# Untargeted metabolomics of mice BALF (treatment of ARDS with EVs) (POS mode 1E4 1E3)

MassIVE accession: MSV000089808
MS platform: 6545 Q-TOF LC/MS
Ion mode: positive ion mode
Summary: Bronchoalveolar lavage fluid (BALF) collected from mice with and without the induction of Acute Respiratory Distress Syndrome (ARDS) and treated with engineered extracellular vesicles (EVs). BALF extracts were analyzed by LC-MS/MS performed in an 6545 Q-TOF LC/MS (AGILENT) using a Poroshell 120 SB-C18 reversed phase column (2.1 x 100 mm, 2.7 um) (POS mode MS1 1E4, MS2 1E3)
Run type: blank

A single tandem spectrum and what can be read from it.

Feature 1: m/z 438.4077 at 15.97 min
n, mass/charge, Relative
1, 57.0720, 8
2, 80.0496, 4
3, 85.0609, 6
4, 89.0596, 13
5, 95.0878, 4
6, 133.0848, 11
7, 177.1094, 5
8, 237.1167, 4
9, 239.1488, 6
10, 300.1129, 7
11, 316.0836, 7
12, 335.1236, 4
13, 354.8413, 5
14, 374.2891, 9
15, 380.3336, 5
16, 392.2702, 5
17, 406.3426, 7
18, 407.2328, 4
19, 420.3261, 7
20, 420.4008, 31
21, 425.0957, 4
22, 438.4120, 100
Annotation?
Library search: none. Formula: undetermined.
